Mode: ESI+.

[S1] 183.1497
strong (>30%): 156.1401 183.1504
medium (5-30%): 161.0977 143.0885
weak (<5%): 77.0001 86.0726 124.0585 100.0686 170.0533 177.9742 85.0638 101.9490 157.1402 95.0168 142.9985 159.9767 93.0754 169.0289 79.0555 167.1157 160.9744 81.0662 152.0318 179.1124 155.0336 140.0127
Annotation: The ion is C10H19N2O+. This scan alone may not settle the call. Some main peaks are unassigned, so the spectrum may be mixed. RT = 2.8 min

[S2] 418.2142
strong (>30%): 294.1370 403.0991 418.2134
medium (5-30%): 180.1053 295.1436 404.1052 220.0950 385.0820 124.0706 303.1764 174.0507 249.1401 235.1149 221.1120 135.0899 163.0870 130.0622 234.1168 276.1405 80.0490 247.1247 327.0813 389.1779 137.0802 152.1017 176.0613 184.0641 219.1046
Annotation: Low-mass fragments fit 80.0490 C5H6N+. No confident formula. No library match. RT = 2.8 min

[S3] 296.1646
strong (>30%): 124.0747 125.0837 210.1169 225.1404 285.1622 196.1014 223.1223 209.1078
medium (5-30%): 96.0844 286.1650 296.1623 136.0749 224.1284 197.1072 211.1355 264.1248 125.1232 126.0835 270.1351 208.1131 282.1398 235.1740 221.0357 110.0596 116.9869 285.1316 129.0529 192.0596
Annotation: Tentative composition C19H22NO2+. Some main peaks are unassigned, so the spectrum may be mixed. RT = 2.8 min

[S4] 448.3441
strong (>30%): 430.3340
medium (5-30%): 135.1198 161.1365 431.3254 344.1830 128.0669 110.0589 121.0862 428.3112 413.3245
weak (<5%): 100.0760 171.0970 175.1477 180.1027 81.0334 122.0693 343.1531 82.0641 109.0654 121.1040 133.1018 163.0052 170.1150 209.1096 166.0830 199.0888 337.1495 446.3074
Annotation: Tentative composition C27H46NO4+. Class: Steroids and steroid derivatives. (p = 0.80). RT = 2.9 min.
Annotated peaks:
81.0334 = C5H5O+
82.0641 = C5H8N+
100.0760 = C5H10NO+
109.0654 = C7H9O+
110.0589 = C6H8NO+
121.0862 = C5H13O3+
133.1018 = C10H13+
175.1477 = C13H19+
180.1027 = C10H14NO2+
430.3340 = C27H44NO3+ (H2O lost)

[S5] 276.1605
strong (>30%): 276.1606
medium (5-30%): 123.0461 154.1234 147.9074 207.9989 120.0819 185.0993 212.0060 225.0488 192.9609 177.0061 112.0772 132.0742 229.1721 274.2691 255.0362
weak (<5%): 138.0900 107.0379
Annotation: Tentative composition C16H22NO3+. This scan alone may not settle the call. RT = 3.0 min

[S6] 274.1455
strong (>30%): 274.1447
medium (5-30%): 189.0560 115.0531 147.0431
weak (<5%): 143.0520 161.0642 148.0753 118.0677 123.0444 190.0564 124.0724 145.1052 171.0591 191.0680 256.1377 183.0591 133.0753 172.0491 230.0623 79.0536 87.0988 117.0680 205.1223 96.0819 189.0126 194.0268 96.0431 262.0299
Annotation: Ion C16H20NO3+, likely [M+H]+ of C16H19NO3; structure open. RT = 3.0 min

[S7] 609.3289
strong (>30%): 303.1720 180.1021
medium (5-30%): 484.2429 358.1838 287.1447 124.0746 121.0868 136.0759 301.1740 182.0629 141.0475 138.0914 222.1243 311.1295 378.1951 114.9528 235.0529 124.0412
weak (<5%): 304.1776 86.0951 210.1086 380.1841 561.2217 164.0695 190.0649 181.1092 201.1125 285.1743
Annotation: Tentative composition C33H45N4O7+. Class: Tetrapyrroles and derivatives. (p = 0.57). RT = 3.0 min.
Annotated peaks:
121.0868 = C5H13O3+
124.0746 = C7H10NO+
136.0759 = C8H10NO+
138.0914 = C8H12NO+
164.0695 = C9H10NO2+
180.1021 = C10H14NO2+
190.0649 = C14H8N+
210.1086 = C6H16N3O5+
222.1243 = C11H16N3O2+
287.1447 = C21H19O+
301.1740 = C14H25N2O5+
380.1841 = C23H26NO4+
484.2429 = C26H34N3O6+

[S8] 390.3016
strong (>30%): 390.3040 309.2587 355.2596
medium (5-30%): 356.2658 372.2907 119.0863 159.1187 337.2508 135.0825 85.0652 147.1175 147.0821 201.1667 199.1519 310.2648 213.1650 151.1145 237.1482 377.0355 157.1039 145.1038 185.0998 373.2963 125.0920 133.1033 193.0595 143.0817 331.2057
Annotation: Losses from the precursor: H2O to 372.2907. Low-mass fragments fit 147.1175 C11H15+, 119.0863 C9H11+, 85.0652 C5H9O+. No confident formula. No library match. RT = 3.0 min
